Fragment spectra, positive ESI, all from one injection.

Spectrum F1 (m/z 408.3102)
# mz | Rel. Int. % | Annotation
55.053 | 44 | C4H7+
67.055 | 35 | C5H7+
77.038 | 49 | C6H5+
81.069 | 55 | C6H9+
91.054 | 100 | C7H7+
92.047 | 20 | 
93.070 | 33 | C7H9+
95.086 | 58 | C7H11+
105.068 | 58 | C8H9+
107.086 | 53 | C8H11+
111.079 | 22 | C7H11O+
117.070 | 23 | C9H9+
119.085 | 70 | C9H11+
129.069 | 19 | C10H9+
131.084 | 21 | C10H11+
133.103 | 20 | 
143.085 | 31 | C11H11+
145.099 | 31 | 
150.021 | 20 | 
155.081 | 20 | 
165.067 | 24 | 
179.077 | 21 | 
Interpretation: Best ion formula, uncertain: C24H42NO4+. Eluted at 134 s.

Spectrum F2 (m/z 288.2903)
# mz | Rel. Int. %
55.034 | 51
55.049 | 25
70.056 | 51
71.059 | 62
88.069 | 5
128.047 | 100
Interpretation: The ion is C17H38NO2+. A better scan would help confirm this. Some main peaks are unassigned, so the spectrum may be mixed. Eluted at 124 s.

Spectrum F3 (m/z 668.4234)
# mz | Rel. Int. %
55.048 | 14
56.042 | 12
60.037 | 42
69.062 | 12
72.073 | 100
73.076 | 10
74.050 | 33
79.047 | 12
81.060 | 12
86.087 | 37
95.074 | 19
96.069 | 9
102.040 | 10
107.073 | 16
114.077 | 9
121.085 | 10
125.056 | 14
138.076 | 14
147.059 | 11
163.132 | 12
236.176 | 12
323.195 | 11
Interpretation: Low-mass fragments fit 163.132 C8H19O3+, 121.085 C5H13O3+. Eluted at 138 s.

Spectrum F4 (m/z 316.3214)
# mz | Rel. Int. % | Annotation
55.043 | 6 | 
55.054 | 14 | C4H7+
57.069 | 100 | C4H9+
58.064 | 9 | C3H8N+
58.072 | 4 | 
70.066 | 11 | C4H8N+
71.068 | 6 | 
72.087 | 5 | 
88.073 | 17 | 
105.067 | 12 | 
205.073 | 4 | 
Interpretation: [M+H]+ of C19H41NO2; a weak lead is 2-[2-hydroxyethyl(pentadecyl)amino]ethanol, CCCCCCCCCCCCCCCN(CCO)CCO or something close to it. Class: Organonitrogen compounds. A better scan would help confirm this. Eluted at 134 s.
Chance of each structure for C19H41NO2 [M+H]+: 51% 2-[2-hydroxyethyl(pentadecyl)amino]ethanol, CCCCCCCCCCCCCCCN(CCO)CCO; 49% none of these

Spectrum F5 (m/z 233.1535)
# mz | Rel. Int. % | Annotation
51.024 | 24 | C4H3+ (C11H18O2 lost)
55.018 | 25 | C3H3O+ (C12H18O lost)
55.056 | 25 | C4H7+ (C11H14O2 lost)
57.033 | 16 | C3H5O+ (C12H16O lost)
58.064 | 16 | 
65.039 | 57 | C5H5+ (C10H16O2 lost)
67.054 | 30 | C5H7+ (C10H14O2 lost)
70.071 | 3 | 
77.037 | 84 | C6H5+ (C9H16O2 lost)
79.052 | 28 | 
91.052 | 100 | 
94.037 | 3 | 
103.055 | 8 | C8H7+ (C7H14O2 lost)
107.051 | 24 | 
116.054 | 9 | 
127.057 | 14 | 
129.065 | 6 | 
130.064 | 7 | 
152.060 | 9 | 
158.069 | 21 | 
Interpretation: Likely formula C15H20O2 ([M+H]+, ion C15H21O2+). Eluted at 131 s.

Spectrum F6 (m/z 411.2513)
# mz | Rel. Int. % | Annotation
51.024 | 4 | 
55.053 | 20 | C4H7+
77.039 | 36 | C6H5+
79.053 | 25 | 
88.020 | 5 | 
91.053 | 92 | 
104.062 | 27 | 
111.076 | 9 | 
117.065 | 4 | 
119.085 | 100 | C9H11+
130.053 | 20 | 
143.069 | 4 | 
145.056 | 6 | 
166.063 | 8 | 
169.104 | 4 | 
197.086 | 4 | 
214.066 | 9 | 
281.132 | 7 | 
Interpretation: Best ion formula, uncertain: C24H36NaO4+. Another ion of the same compound would help confirm this. Eluted at 129 s.

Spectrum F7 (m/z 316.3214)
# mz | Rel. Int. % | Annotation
55.055 | 6 | C4H7+
57.070 | 100 | C4H9+
60.042 | 14 | 
68.051 | 4 | 
70.066 | 69 | C4H8N+
71.067 | 5 | 
88.074 | 5 | 
208.889 | 9 | 
246.124 | 9 | 
Interpretation: [M+H]+ of C19H41NO2; a weak lead is 2-[2-hydroxyethyl(pentadecyl)amino]ethanol, CCCCCCCCCCCCCCCN(CCO)CCO or something close to it. Class: Organonitrogen compounds. Eluted at 137 s.
Chance of each structure for C19H41NO2 [M+H]+: 55% 2-[2-hydroxyethyl(pentadecyl)amino]ethanol, CCCCCCCCCCCCCCCN(CCO)CCO; 45% none of these

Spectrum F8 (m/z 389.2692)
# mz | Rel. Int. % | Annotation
55.053 | 54 | C4H7+
67.053 | 29 | C5H7+
71.050 | 11 | C4H7O+
77.038 | 21 | C6H5+
81.069 | 26 | C6H9+
91.053 | 46 | C7H7+
92.057 | 22 | 
93.068 | 45 | C7H9+
95.083 | 19 | 
103.050 | 19 | 
105.069 | 100 | C8H9+
109.101 | 14 | C8H13+
117.070 | 21 | C9H9+
119.086 | 38 | C9H11+
121.063 | 15 | C8H9O+
129.069 | 30 | C10H9+
130.076 | 20 | 
142.078 | 23 | 
143.087 | 12 | 
145.103 | 23 | 
147.113 | 21 | 
195.111 | 14 | 
Interpretation: Best ion formula, uncertain: C24H37O4+. Eluted at 129 s.

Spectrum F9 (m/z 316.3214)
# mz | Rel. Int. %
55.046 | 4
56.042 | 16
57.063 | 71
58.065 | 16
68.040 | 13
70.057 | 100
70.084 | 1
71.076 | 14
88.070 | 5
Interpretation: The ion is C19H42NO2+. A better scan would help confirm this. Some main peaks are unassigned, so the spectrum may be mixed. Eluted at 138 s.

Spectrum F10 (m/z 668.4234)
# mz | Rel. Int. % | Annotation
55.053 | 12 | C4H7+
56.049 | 30 | C3H6N+
60.044 | 35 | C2H6NO+
69.069 | 9 | C5H9+
72.080 | 100 | C4H10N+
74.060 | 28 | C3H8NO+
81.070 | 7 | C6H9+
85.065 | 6 | C5H9O+
86.096 | 40 | C5H12N+
95.084 | 6 | C7H11+
97.063 | 6 | 
99.055 | 7 | C4H7N2O+
107.085 | 10 | C8H11+
114.089 | 6 | 
121.102 | 6 | C9H13+
124.075 | 6 | C7H10NO+
125.070 | 7 | C6H9N2O+
163.147 | 6 | C12H19+
236.199 | 13 | 
237.198 | 7 | 
264.194 | 9 | 
323.232 | 7 | C18H31N2O3+
Interpretation: Best ion formula, uncertain: C33H58N5O9+. Eluted at 137 s.
Chance of each structure for C33H57N5O9 [M+H]+: 30% Stephensiolide F, CCCCCCC=CCCCC(=O)NC1C(=O)NC(CO)C(=O)NC(CO)C(=O)NC(C(C)C)C(=O)NC(C(C)CC)C(=O)OC1C; 70% none of these

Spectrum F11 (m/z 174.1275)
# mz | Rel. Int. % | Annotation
50.015 | 16 | 
51.024 | 82 | C4H3+ (C8H13N lost)
61.008 | 10 | 
63.022 | 9 | C5H3+ (C7H13N lost)
64.028 | 13 | 
65.039 | 74 | C5H5+ (C7H11N lost)
73.005 | 12 | 
74.015 | 56 | 
75.021 | 33 | 
77.038 | 100 | C6H5+ (C6H11N lost)
78.046 | 11 | 
89.038 | 65 | C7H5+ (C5H11N lost)
91.056 | 26 | 
92.057 | 12 | 
102.043 | 13 | 
103.052 | 14 | 
115.056 | 25 | 
117.058 | 26 | 
127.057 | 14 | 
128.057 | 16 | 
141.051 | 10 | 
158.089 | 10 | 
Interpretation: Tentatively 2,2,4-Trimethyl-1,2-dihydroquinoline, CC1=CC(C)(C)Nc2ccccc21 (C12H15N, [M+H]+). Eluted at 128 s.
Chance of each structure for C12H15N [M+H]+: 54% 2,2,4-Trimethyl-1,2-dihydroquinoline, CC1=CC(C)(C)Nc2ccccc21; 46% none of these

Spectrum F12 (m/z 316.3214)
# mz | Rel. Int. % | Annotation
53.040 | 6 | C4H5+
55.042 | 10 | 
55.053 | 10 | C4H7+
57.069 | 100 | C4H9+
58.072 | 7 | 
68.050 | 26 | C4H6N+
70.065 | 84 | C4H8N+
77.038 | 5 | 
79.052 | 8 | 
142.073 | 9 | 
153.981 | 8 | 
167.073 | 5 | 
235.887 | 11 | 
Interpretation: [M+H]+ of C19H41NO2; a weak lead is 2-[2-hydroxyethyl(pentadecyl)amino]ethanol, CCCCCCCCCCCCCCCN(CCO)CCO or something close to it. Class: Organonitrogen compounds. Eluted at 136 s.
Chance of each structure for C19H41NO2 [M+H]+: 55% 2-[2-hydroxyethyl(pentadecyl)amino]ethanol, CCCCCCCCCCCCCCCN(CCO)CCO; 45% none of these

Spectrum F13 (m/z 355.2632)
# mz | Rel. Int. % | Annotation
53.038 | 15 | C4H5+
55.054 | 65 | C4H7+
65.038 | 22 | C5H5+
67.053 | 37 | C5H7+
77.038 | 62 | C6H5+
79.055 | 52 | C6H7+
81.069 | 41 | C6H9+
91.054 | 100 | C7H7+
93.070 | 23 | C7H9+
95.084 | 21 | C7H11+
103.055 | 15 | C8H7+
105.069 | 61 | C8H9+
115.054 | 15 | C9H7+
119.085 | 31 | C9H11+
127.054 | 14 | C10H7+
128.061 | 21 | 
129.068 | 24 | C10H9+
131.086 | 23 | C10H11+
142.076 | 33 | 
143.087 | 24 | C11H11+
155.087 | 17 | 
157.103 | 18 | 
Interpretation: Best ion formula, uncertain: C24H35O2+. Another ion of the same compound would help confirm this. Eluted at 132 s.

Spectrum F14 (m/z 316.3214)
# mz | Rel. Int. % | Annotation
55.042 | 7 | 
55.053 | 16 | C4H7+
57.070 | 100 | C4H9+
58.050 | 5 | 
58.064 | 4 | C3H8N+
66.046 | 5 | 
68.049 | 11 | C4H6N+
70.066 | 48 | C4H8N+
75.021 | 8 | 
79.055 | 8 | C6H7+
81.072 | 14 | 
88.076 | 14 | C4H10NO+
89.025 | 10 | 
109.098 | 4 | 
115.053 | 9 | 
173.091 | 6 | 
Interpretation: [M+H]+ of C19H41NO2; a weak lead is 2-[2-hydroxyethyl(pentadecyl)amino]ethanol, CCCCCCCCCCCCCCCN(CCO)CCO or something close to it. Class: Organonitrogen compounds. Eluted at 133 s.
Chance of each structure for C19H41NO2 [M+H]+: 53% 2-[2-hydroxyethyl(pentadecyl)amino]ethanol, CCCCCCCCCCCCCCCN(CCO)CCO; 47% none of these

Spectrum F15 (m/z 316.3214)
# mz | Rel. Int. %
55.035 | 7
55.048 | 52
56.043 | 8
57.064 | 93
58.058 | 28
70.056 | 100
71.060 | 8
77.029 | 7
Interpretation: The ion is C19H42NO2+. A better scan would help confirm this. Some main peaks are unassigned, so the spectrum may be mixed. Eluted at 138 s.

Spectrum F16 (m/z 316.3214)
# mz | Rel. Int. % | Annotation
55.041 | 17 | 
55.055 | 18 | C4H7+
57.070 | 100 | C4H9+
68.047 | 32 | 
70.067 | 14 | 
88.075 | 31 | C4H10NO+
106.082 | 8 | 
115.054 | 4 | 
124.031 | 7 | 
Interpretation: [M+H]+ of C19H41NO2; a weak lead is 2-[2-hydroxyethyl(pentadecyl)amino]ethanol, CCCCCCCCCCCCCCCN(CCO)CCO or something close to it. Class: Organonitrogen compounds. Eluted at 135 s.
Chance of each structure for C19H41NO2 [M+H]+: 54% 2-[2-hydroxyethyl(pentadecyl)amino]ethanol, CCCCCCCCCCCCCCCN(CCO)CCO; 46% none of these

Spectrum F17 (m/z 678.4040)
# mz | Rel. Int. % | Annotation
109.061 | 27 | 
128.031 | 92 | C3H7NNaO3+
131.080 | 35 | C5H11N2O2+
142.937 | 28 | 
143.077 | 25 | 
193.059 | 44 | 
211.066 | 56 | 
223.102 | 35 | C6H15N4O5+
241.041 | 45 | 
252.096 | 33 | 
290.179 | 36 | 
303.205 | 25 | 
321.179 | 27 | 
325.148 | 28 | 
335.187 | 31 | 
347.184 | 34 | 
365.200 | 100 | 
366.208 | 36 | 
406.227 | 26 | 
422.222 | 55 | 
452.235 | 70 | 
467.249 | 26 | 
Interpretation: Likely formula C32H57N5O9 ([M+Na]+, ion C32H57N5NaO9+). Another ion of the same compound would help confirm this. Eluted at 136 s.

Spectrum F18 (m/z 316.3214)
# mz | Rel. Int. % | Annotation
53.039 | 8 | C4H5+
55.055 | 23 | C4H7+
57.070 | 100 | C4H9+
68.049 | 9 | C4H6N+
69.070 | 14 | C5H9+
70.063 | 73 | C4H8N+
71.088 | 13 | 
88.076 | 20 | C4H10NO+
91.054 | 14 | 
Interpretation: [M+H]+ of C19H41NO2; a weak lead is 2-[2-hydroxyethyl(pentadecyl)amino]ethanol, CCCCCCCCCCCCCCCN(CCO)CCO or something close to it. Class: Organonitrogen compounds. Eluted at 135 s.
Chance of each structure for C19H41NO2 [M+H]+: 54% 2-[2-hydroxyethyl(pentadecyl)amino]ethanol, CCCCCCCCCCCCCCCN(CCO)CCO; 46% none of these

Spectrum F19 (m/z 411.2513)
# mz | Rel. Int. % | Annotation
51.022 | 8 | 
56.011 | 10 | 
57.070 | 6 | C4H9+
67.051 | 3 | 
69.033 | 6 | C4H5O+
72.041 | 6 | 
77.038 | 9 | C6H5+
79.054 | 12 | C6H7+
90.017 | 5 | 
91.055 | 56 | C7H7+
91.083 | 2 | 
93.068 | 3 | 
103.053 | 12 | 
104.063 | 11 | 
105.070 | 5 | C8H9+
117.069 | 11 | C9H9+
119.085 | 100 | C9H11+
150.067 | 3 | 
157.104 | 2 | 
162.108 | 4 | 
165.072 | 7 | 
334.215 | 7 | 
Interpretation: Best ion formula, uncertain: C24H36NaO4+. Another ion of the same compound would help confirm this. Eluted at 129 s.

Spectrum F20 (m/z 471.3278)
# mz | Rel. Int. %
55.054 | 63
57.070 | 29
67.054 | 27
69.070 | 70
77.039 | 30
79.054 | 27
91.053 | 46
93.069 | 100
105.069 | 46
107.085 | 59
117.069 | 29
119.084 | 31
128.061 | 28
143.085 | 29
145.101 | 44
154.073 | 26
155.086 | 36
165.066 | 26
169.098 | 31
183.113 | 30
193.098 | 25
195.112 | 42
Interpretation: Low-mass fragments fit 79.054 C6H7+, 77.039 C6H5+, 69.070 C5H9+, 67.054 C5H7+, 57.070 C4H9+, 55.054 C4H7+. Eluted at 135 s.

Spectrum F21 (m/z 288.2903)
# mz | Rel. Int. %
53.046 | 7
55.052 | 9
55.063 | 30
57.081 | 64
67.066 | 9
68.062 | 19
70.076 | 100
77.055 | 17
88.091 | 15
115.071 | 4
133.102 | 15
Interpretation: Best ion formula, uncertain: C17H38NO2+. A better scan would help confirm this. Eluted at 120 s.

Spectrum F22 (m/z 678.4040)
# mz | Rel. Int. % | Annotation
55.053 | 36 | C4H7+
71.047 | 43 | 
71.057 | 47 | 
109.063 | 28 | 
128.034 | 46 | C5H6NO3+
240.127 | 41 | C6H18N5O5+
241.115 | 96 | 
243.047 | 26 | 
260.163 | 35 | 
319.195 | 51 | 
320.193 | 28 | 
347.189 | 66 | 
348.183 | 31 | 
356.144 | 26 | 
365.207 | 52 | 
366.206 | 32 | 
406.228 | 26 | 
423.234 | 50 | 
452.233 | 100 | 
453.236 | 28 | 
466.248 | 33 | 
484.297 | 29 | 
Interpretation: Likely formula C32H57N5O9 ([M+Na]+, ion C32H57N5NaO9+). Another ion of the same compound would help confirm this. Eluted at 137 s.

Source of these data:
Source: Antarctic bacteria
Instrument: Agilent QTOF
Medium: M1
Data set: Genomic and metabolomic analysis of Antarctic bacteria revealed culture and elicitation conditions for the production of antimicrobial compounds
